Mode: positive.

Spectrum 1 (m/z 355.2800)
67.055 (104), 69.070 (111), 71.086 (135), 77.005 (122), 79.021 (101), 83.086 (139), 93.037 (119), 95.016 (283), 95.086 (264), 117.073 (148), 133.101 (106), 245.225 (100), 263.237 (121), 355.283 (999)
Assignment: Low-mass fragments fit 133.101 C10H13+, 95.086 C7H11+, 83.086 C6H11+, 71.086 C5H11+, 69.070 C5H9+, 67.055 C5H7+. It comes off at 7.3 min.

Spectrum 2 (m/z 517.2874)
60.035 (55), 131.001 (67), 149.012 (79), 176.992 (680, C3H7NaO5P+), 195.004 (154, C3H9NaO6P+), 246.765 (65), 251.030 (353), 264.125 (63), 425.243 (115), 517.290 (999, C24H47NaO8P+ (precursor))
Assignment: Tentatively the lipid LPG O-18:2 (C24H47O8P, [M+Na]+). (p = 0.65). It comes off at 6.8 min.

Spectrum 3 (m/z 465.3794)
54.961 (88), 71.086 (169, C5H11+), 85.101 (94, C6H13+), 89.060 (999), 96.970 (74), 106.096 (83), 133.086 (192), 163.995 (100), 175.182 (76), 189.209 (89), 335.087 (87), 363.933 (101)
Assignment: C25H53O7+; most likely C25H52O7 as [M+H]+. No structure assigned. This scan alone may not settle the call. (p = 0.78). It comes off at 7.5 min.
Candidates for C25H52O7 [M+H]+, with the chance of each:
- CCCCCCCCCCCCCOCCOCCOCCOCCOCCOCCO, p=28%
- CC(C)CCCCCCCCCCOCCOCCOCCOCCOCCOCCO, p=9%
- none of these, p=63%

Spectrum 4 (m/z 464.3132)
67.055 (46, C5H7+), 81.070 (115, C6H9+), 83.086 (47, C6H11+), 84.081 (48, C5H10N+), 95.086 (132, C7H11+), 126.022 (47), 248.998 (40), 292.299 (584, C20H38N+ loss of C3H9O6P), 293.303 (51), 310.309 (426, C20H40NO+ loss of C3H7O5P), 338.255 (63), 385.292 (999), 446.303 (205, C23H45NO5P+ loss of H2O), 464.319 (45)
Assignment: Composition C23H47NO6P+; not identified further. Likely class: Glycerophospholipids. (p = 0.94). It comes off at 6.6 min.

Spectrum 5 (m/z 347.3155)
57.070 (279, C4H9+), 71.086 (276, C5H11+), 85.101 (157, C6H13+), 89.060 (999), 107.070 (55, C4H11O3+), 133.086 (175), 151.096 (182, C6H15O4+ loss of C14H28)
Assignment: [M+H]+ of C20H42O4; a weak lead is 2-[2-(2-tetradecoxyethoxy)ethoxy]ethanol, CCCCCCCCCCCCCCOCCOCCOCCO or something close to it. Likely class: Organooxygen compounds. (p = 0.53). It comes off at 7.3 min.
Candidates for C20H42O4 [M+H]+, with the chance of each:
- 2-[2-(2-tetradecoxyethoxy)ethoxy]ethanol, CCCCCCCCCCCCCCOCCOCCOCCO, p=41%
- none of these, p=59%

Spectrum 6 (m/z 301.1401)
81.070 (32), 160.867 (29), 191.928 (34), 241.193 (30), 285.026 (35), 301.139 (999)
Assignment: Best ion formula, uncertain: C16H22NaO4+. This scan alone may not settle the call. It comes off at 6.8 min.

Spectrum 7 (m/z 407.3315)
81.070 (95, C6H9+), 91.054 (68, C7H7+), 95.085 (150, C7H11+), 107.086 (75, C8H11+), 109.101 (89, C8H13+), 119.086 (130, C9H11+), 123.117 (98, C9H15+), 133.101 (86, C10H13+), 149.096 (999, C10H13O+), 149.133 (71, C11H17+), 166.209 (70), 189.128 (91, C13H17O+), 396.414 (75), 407.330 (317, C29H43O+ (precursor))
Assignment: Best ion formula, uncertain: C29H43O+. This scan alone may not settle the call. (p = 0.62). It comes off at 7.6 min.

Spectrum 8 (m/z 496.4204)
57.070 (237, C4H9+), 71.086 (254, C5H11+), 73.065 (56, C4H9O+), 83.086 (54, C6H11+), 85.101 (176, C6H13+), 89.060 (999), 97.101 (52, C7H13+), 98.984 (104), 111.117 (42, C8H15+), 133.086 (426), 155.010 (207), 177.112 (123), 283.174 (55, C12H27O7+), 479.393 (75, C26H55O7+ loss of NH3)
Assignment: [M+NH4]+ of C26H54O7; a weak lead is 3,6,9,12,15,18-Hexaoxadotriacontan-1-ol, CCCCCCCCCCCCCCOCCOCCOCCOCCOCCOCCO or something close to it. Likely class: Organooxygen compounds. (p = 0.57). It comes off at 7.5 min.
Candidates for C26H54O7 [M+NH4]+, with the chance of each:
- 3,6,9,12,15,18-Hexaoxadotriacontan-1-ol, CCCCCCCCCCCCCCOCCOCCOCCOCCOCCOCCO, p=57%
- none of these, p=43%

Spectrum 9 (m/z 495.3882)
57.070 (365, C4H9+), 69.070 (34), 71.086 (271, C5H11+), 85.101 (234, C6H13+), 89.060 (999, C4H9O2+), 95.086 (47, C7H11+), 102.902 (33), 133.086 (451, C6H13O3+), 177.113 (67, C8H17O4+), 434.765 (34), 446.024 (38)
Assignment: [M+H]+ of C26H54O8; a weak lead is Dodecylheptaglycol, CCCCCCCCCCCCOCCOCCOCCOCCOCCOCCOCCO or something close to it. Likely class: Organooxygen compounds. (p = 0.50). It comes off at 6.6 min.
Candidates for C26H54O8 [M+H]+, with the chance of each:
- Dodecylheptaglycol, CCCCCCCCCCCCOCCOCCOCCOCCOCCOCCOCCO, p=50%
- none of these, p=50%

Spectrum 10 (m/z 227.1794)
90.977 (67), 94.065 (55), 135.091 (54), 143.086 (88, C11H11+ loss of C6H12), 171.117 (300, C13H15+ loss of C4H8), 185.132 (102, C14H17+ loss of C3H6), 209.993 (69), 227.180 (999, C17H23+ (precursor))
Assignment: Best ion formula, uncertain: C17H23+. (p = 0.81). It comes off at 7.3 min.

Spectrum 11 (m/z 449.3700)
93.070 (37, C7H9+), 95.086 (38, C7H11+), 126.052 (668, C4H9NNaO2+), 324.326 (270, C21H42NO+ loss of C4H8NNaO2), 331.389 (31), 346.308 (491, C21H41NNaO+ loss of C4H9NO2), 381.316 (33), 391.365 (624, C23H48N2NaO+ loss of C2H2O2), 392.375 (46), 449.372 (999, C25H50N2NaO3+ (precursor))
Assignment: [M+Na]+ of C25H50N2O3; a weak lead is carboxymethyl-dimethyl-[3-(octadecanoylamino)propyl]azanium, CCCCCCCCCCCCCCCCCC(=O)NCCC[N+](C)(C)CC(=O)[O-] or something close to it. (p = 0.58). It comes off at 6.9 min.
Candidates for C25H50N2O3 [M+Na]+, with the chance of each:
- carboxymethyl-dimethyl-[3-(octadecanoylamino)propyl]azanium, CCCCCCCCCCCCCCCCCC(=O)NCCC[N+](C)(C)CC(=O)[O-], p=58%
- none of these, p=42%

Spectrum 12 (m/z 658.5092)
57.070 (297, C4H9+), 71.086 (210, C5H11+), 73.065 (79, C4H9O+), 85.101 (122, C6H13+), 89.060 (999, C4H9O2+), 97.101 (44, C7H13+), 133.086 (498, C6H13O3+), 177.112 (67, C8H17O4+), 359.740 (54)
Assignment: [M+NH4]+ of C33H68O11; a weak lead is C13-Alcohol-10-ethoxylate, CCCCCCCCCCCCCOCCOCCOCCOCCOCCOCCOCCOCCOCCOCCO or something close to it. Likely class: Organooxygen compounds. (p = 0.52). It comes off at 7.4 min.
Candidates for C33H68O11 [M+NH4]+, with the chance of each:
- C13-Alcohol-10-ethoxylate, CCCCCCCCCCCCCOCCOCCOCCOCCOCCOCCOCCOCCOCCOCCO, p=38%
- CC(C)CCCCCCCCCCOCCOCCOCCOCCOCCOCCOCCOCCOCCOCCO, p=4%
- none of these, p=58%

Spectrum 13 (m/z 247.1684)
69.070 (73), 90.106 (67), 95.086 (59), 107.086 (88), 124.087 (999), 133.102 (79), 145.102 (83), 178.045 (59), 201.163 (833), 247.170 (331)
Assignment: Best ion formula, uncertain: C16H23O2+. It comes off at 7.7 min.

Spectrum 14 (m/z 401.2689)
95.085 (56, C7H11+), 109.101 (73, C8H13+), 123.117 (65, C9H15+), 133.102 (57), 135.117 (77, C10H15+), 151.075 (999, C9H11O2+), 177.091 (377, C11H13O2+), 191.107 (462, C12H15O2+), 203.106 (57, C13H15O2+ loss of C12H22O2), 205.123 (300, C13H17O2+ loss of C12H20O2), 278.128 (52), 346.262 (54), 381.375 (56), 401.273 (94, C25H37O4+ (precursor))
Assignment: [M+H]+ of C25H36O4; best candidate, uncertain: 11'-carboxy-gamma-tocotrienol, CC(=CCCC1(C)CCc2cc(O)c(C)c(C)c2O1)CCC=C(C)CCC(=O)O. Likely class: Prenol lipids. (p = 0.56). It comes off at 6.9 min.
Candidates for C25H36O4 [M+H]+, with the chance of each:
- 11'-carboxy-gamma-tocotrienol, CC(=CCCC1(C)CCc2cc(O)c(C)c(C)c2O1)CCC=C(C)CCC(=O)O, p=56%
- none of these, p=44%

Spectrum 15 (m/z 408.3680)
57.070 (216, C4H9+), 71.086 (260, C5H11+), 85.101 (128, C6H13+), 89.060 (999), 95.085 (85, C7H11+), 107.070 (45, C4H11O3+), 133.086 (395), 145.101 (40), 149.132 (70, C11H17+), 159.117 (49, C12H15+), 175.149 (44, C13H19+), 195.123 (222, C8H19O5+), 201.164 (119, C15H21+), 391.343 (129, C22H47O5+ loss of NH3)
Assignment: [M+NH4]+ of C22H46O5; a weak lead is 2-[2-[2-(2-tetradecoxyethoxy)ethoxy]ethoxy]ethanol, CCCCCCCCCCCCCCOCCOCCOCCOCCO or something close to it. Likely class: Organooxygen compounds. (p = 0.65). It comes off at 7.4 min.
Candidates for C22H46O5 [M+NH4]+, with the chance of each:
- 2-[2-[2-(2-tetradecoxyethoxy)ethoxy]ethoxy]ethanol, CCCCCCCCCCCCCCOCCOCCOCCOCCO, p=65%
- none of these, p=35%

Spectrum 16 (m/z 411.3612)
69.070 (43, C5H9+), 72.081 (46), 81.070 (139, C6H9+), 83.086 (39), 95.086 (153, C7H11+), 109.101 (85, C8H13+), 119.085 (31), 121.101 (30), 123.117 (47, C9H15+), 149.096 (999, C10H13O+), 173.134 (22), 201.162 (22), 369.264 (23), 411.362 (90, C29H47O+ (precursor))
Assignment: C29H47O+; most likely C29H46O as [M+H]+. No structure assigned. Likely class: Prenol lipids. (p = 0.81). It comes off at 7.0 min.
Candidates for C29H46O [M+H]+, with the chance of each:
- CC(C)=CCCC(C)CCCC(C)=CCCC1(C)CCc2cc(C)c(C)c(C)c2O1, p=13%
- CC(C)=CCCC(C)=CCCC(C)CCCC1(C)CCc2c(C)cc(C)c(C)c2O1 (in silico), p=7%
- none of these, p=80%

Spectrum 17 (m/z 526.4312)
55.012 (43), 57.070 (308, C4H9+), 69.070 (60, C5H9+), 71.086 (320, C5H11+), 85.101 (214, C6H13+), 89.060 (999), 133.086 (528), 177.112 (227), 226.900 (51), 326.825 (40), 380.102 (51), 446.267 (78), 461.354 (48)
Assignment: [M+NH4]+ of C27H56O8; a weak lead is CCCCCCCCCCCCCOCCOCCOCCOCCOCCOCCOCCO or something close to it. (p = 0.69). It comes off at 7.4 min.
Candidates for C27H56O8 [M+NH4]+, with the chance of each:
- CCCCCCCCCCCCCOCCOCCOCCOCCOCCOCCOCCO, p=69%
- CC(C)CCCCCCCCCCOCCOCCOCCOCCOCCOCCOCCO, p=4%
- none of these, p=27%

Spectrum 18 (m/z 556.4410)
57.070 (246, C4H9+), 71.086 (263, C5H11+), 73.065 (58, C4H9O+), 85.101 (185, C6H13+), 87.044 (46, C4H7O2+), 89.060 (999, C4H9O2+), 97.101 (38), 99.117 (32), 111.117 (35), 117.091 (53, C6H13O2+), 133.086 (476, C6H13O3+), 177.112 (134, C8H17O4+), 257.248 (54, C16H33O2+), 301.274 (30)
Assignment: Likely Octaethylene glycol monododecyl ether, CCCCCCCCCCCCOCCOCCOCCOCCOCCOCCOCCOCCO or a close isomer (C28H58O9, [M+NH4]+). Likely class: Organooxygen compounds. (p = 0.74). It comes off at 6.7 min.
Candidates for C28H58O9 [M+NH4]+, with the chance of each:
- Octaethylene glycol monododecyl ether, CCCCCCCCCCCCOCCOCCOCCOCCOCCOCCOCCOCCO, p=74%
- none of these, p=26%

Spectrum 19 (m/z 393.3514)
81.070 (213, C6H9+), 89.060 (112), 95.085 (353, C7H11+), 107.086 (206, C8H11+), 109.101 (336, C8H13+), 121.101 (206, C9H13+), 123.117 (191, C9H15+), 133.101 (231, C10H13+), 163.148 (225, C12H19+), 177.164 (240, C13H21+), 201.164 (111, C15H21+ loss of C14H24), 203.180 (253, C15H23+ loss of C14H22), 243.211 (107, C18H27+ loss of C11H18), 393.351 (999, C29H45+ (precursor))
Assignment: Best ion formula, uncertain: C29H45+. (p = 0.86). It comes off at 7.5 min.

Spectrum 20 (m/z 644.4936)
57.070 (243, C4H9+), 69.070 (20), 71.086 (296, C5H11+), 73.065 (84, C4H9O+), 85.101 (184, C6H13+), 87.044 (59, C4H7O2+), 89.060 (999, C4H9O2+), 97.101 (22), 99.117 (28), 117.091 (74, C6H13O2+), 133.086 (483, C6H13O3+), 177.112 (146, C8H17O4+), 257.247 (58, C16H33O2+), 301.273 (42, C18H37O3+)
Assignment: [M+NH4]+ of C32H66O11; a weak lead is CCCCCCCCCCCCOCCOCCOCCOCCOCCOCCOCCOCCOCCOCCO or something close to it. Likely class: Organooxygen compounds. (p = 0.54). It comes off at 6.7 min.
Candidates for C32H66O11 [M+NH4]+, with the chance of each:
- CCCCCCCCCCCCOCCOCCOCCOCCOCCOCCOCCOCCOCCOCCO, p=54%
- none of these, p=46%

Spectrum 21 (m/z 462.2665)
95.086 (183, C7H11+), 107.085 (163, C8H11+), 126.022 (999, C2H8NO3S+), 159.117 (197, C12H15+), 185.133 (89, C14H17+), 199.149 (200, C15H19+), 208.064 (102, C7H14NO4S+), 209.132 (305, C16H17+), 211.149 (105, C16H19+), 213.164 (113, C16H21+), 227.143 (279, C16H19O+), 319.240 (570), 337.253 (871, C24H33O+ loss of C2H7NO3S), 462.267 (600, C26H40NO4S+ (precursor))
Assignment: Best ion formula, uncertain: C26H40NO4S+. (p = 0.64). It comes off at 7.0 min.

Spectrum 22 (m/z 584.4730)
57.070 (267, C4H9+), 71.086 (297, C5H11+), 73.065 (61, C4H9O+), 83.086 (34), 85.101 (167, C6H13+), 89.060 (999, C4H9O2+), 90.063 (22), 97.101 (39), 107.070 (24), 117.091 (37), 133.086 (516, C6H13O3+), 177.112 (154, C8H17O4+), 285.278 (61, C18H37O2+), 371.229 (28)
Assignment: [M+NH4]+ of C30H62O9; a weak lead is CCCCCCCCCCCCCCOCCOCCOCCOCCOCCOCCOCCOCCO or something close to it. (p = 0.61). It comes off at 7.5 min.
Candidates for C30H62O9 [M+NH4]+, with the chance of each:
- CCCCCCCCCCCCCCOCCOCCOCCOCCOCCOCCOCCOCCO, p=61%
- none of these, p=39%

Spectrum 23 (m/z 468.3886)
57.070 (264, C4H9+), 71.086 (250, C5H11+), 73.065 (54, C4H9O+), 85.101 (194, C6H13+), 89.060 (999), 97.101 (46, C7H13+), 98.984 (36), 99.117 (35), 133.086 (453), 155.010 (87), 177.112 (135), 257.247 (61, C16H33O2+), 283.175 (87, C12H27O7+ loss of C12H27N), 451.362 (109, C24H51O7+ loss of NH3)
Assignment: [M+NH4]+ of C24H50O7; a weak lead is Hexaethylene glycol monododecyl ether, CCCCCCCCCCCCOCCOCCOCCOCCOCCOCCO or something close to it. Likely class: Organooxygen compounds. (p = 0.57). It comes off at 6.6 min.
Candidates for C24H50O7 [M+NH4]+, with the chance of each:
- Hexaethylene glycol monododecyl ether, CCCCCCCCCCCCOCCOCCOCCOCCOCCOCCO, p=57%
- none of these, p=43%

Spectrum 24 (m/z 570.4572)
57.070 (128, C4H9+), 71.086 (273, C5H11+), 85.101 (230, C6H13+), 89.060 (999, C4H9O2+), 104.908 (47), 108.874 (51), 133.086 (476, C6H13O3+), 177.112 (89, C8H17O4+), 328.150 (67), 334.026 (56), 371.229 (88, C16H35O9+ loss of C13H29N), 443.392 (66), 547.328 (65)
Assignment: [M+NH4]+ of C29H60O9; a weak lead is CCCCCCCCCCCCCOCCOCCOCCOCCOCCOCCOCCOCCO or something close to it. Likely class: Organooxygen compounds. (p = 0.54). It comes off at 7.4 min.
Candidates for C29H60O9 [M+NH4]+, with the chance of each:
- CCCCCCCCCCCCCOCCOCCOCCOCCOCCOCCOCCOCCO, p=54%
- CC(C)CCCCCCCCCCOCCOCCOCCOCCOCCOCCOCCOCCO, p=5%
- CCCCCCCCCCCC(C)OCCOCCOCCOCCOCCOCCOCCOCCO, p=4%
- none of these, p=37%

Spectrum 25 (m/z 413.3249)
81.070 (64, C6H9+), 95.086 (52, C7H11+), 107.086 (25, C8H11+), 109.101 (46, C8H13+), 121.101 (22, C9H13+), 133.101 (19, C10H13+), 135.117 (50, C10H15+), 161.133 (45, C12H17+), 175.148 (25, C13H19+), 189.164 (45, C14H21+), 201.164 (20, C15H21+), 257.226 (23, C19H29+ loss of C3H17NaO5), 277.217 (20), 413.324 (999, C22H46NaO5+ (precursor))
Assignment: [M+Na]+ of C22H46O5; a weak lead is 2-[2-[2-(2-tetradecoxyethoxy)ethoxy]ethoxy]ethanol, CCCCCCCCCCCCCCOCCOCCOCCOCCO or something close to it. Another ion of the same compound would help confirm this. (p = 0.56). It comes off at 7.4 min.

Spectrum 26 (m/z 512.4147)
57.070 (245, C4H9+), 71.086 (246, C5H11+), 73.065 (63, C4H9O+), 85.101 (180, C6H13+), 87.044 (32), 89.060 (999, C4H9O2+), 97.101 (43, C7H13+), 99.117 (29), 117.091 (36), 133.086 (475, C6H13O3+), 177.112 (125, C8H17O4+), 257.247 (41, C16H33O2+), 327.200 (51, C14H31O8+ loss of C12H27N), 495.387 (51, C26H55O8+ loss of NH3)
Assignment: [M+NH4]+ of C26H54O8; a weak lead is Dodecylheptaglycol, CCCCCCCCCCCCOCCOCCOCCOCCOCCOCCOCCO or something close to it. Likely class: Organooxygen compounds. (p = 0.54). It comes off at 6.6 min.
Candidates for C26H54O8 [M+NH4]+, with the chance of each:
- Dodecylheptaglycol, CCCCCCCCCCCCOCCOCCOCCOCCOCCOCCOCCO, p=54%
- none of these, p=46%

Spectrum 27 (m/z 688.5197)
57.070 (264, C4H9+), 71.086 (191, C5H11+), 73.065 (92, C4H9O+), 85.101 (126, C6H13+), 87.044 (100, C4H7O2+), 89.060 (999, C4H9O2+), 97.101 (23), 107.070 (21), 117.091 (71, C6H13O2+), 131.070 (32), 133.086 (482, C6H13O3+), 177.112 (158, C8H17O4+), 257.247 (28)
Assignment: [M+NH4]+ of C34H70O12; a weak lead is CCCCCCCCCCCCOCCOCCOCCOCCOCCOCCOCCOCCOCCOCCOCCO or something close to it. (p = 0.57). It comes off at 6.7 min.
Candidates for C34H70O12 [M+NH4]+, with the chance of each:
- CCCCCCCCCCCCOCCOCCOCCOCCOCCOCCOCCOCCOCCOCCOCCO, p=57%
- none of these, p=43%

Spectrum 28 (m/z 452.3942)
57.070 (230, C4H9+), 69.070 (20), 71.086 (245, C5H11+), 73.065 (29), 83.086 (22), 85.101 (179, C6H13+), 89.060 (999), 97.101 (22), 133.086 (473), 151.097 (24), 177.113 (67), 239.149 (155, C10H23O6+), 435.367 (100, C24H51O6+ loss of NH3)
Assignment: [M+NH4]+ of C24H50O6; a weak lead is CCCCCCCCCCCCCCOCCOCCOCCOCCOCCO or something close to it. (p = 0.55). It comes off at 7.5 min.
Candidates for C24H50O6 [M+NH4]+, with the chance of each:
- CCCCCCCCCCCCCCOCCOCCOCCOCCOCCO, p=55%
- none of these, p=45%

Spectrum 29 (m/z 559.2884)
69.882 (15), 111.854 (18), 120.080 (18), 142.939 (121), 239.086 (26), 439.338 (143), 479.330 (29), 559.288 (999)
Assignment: Losses from the precursor: SO3 to 479.330. Low-mass fragments fit 120.080 C8H10N+. It comes off at 7.4 min.

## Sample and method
Sample origin: Mus musculus
MS platform: Q Exactive
Extract: methanol-water (1:1)
Time: post stress
Material: stool
Sleep: ad libitum
Method: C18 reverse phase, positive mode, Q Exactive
Latitude and longitude as deposited: 42.06 N, 87.67 W
Strain: C57BL/6N
Treatment: MV
Study: ONR Primary - Stool
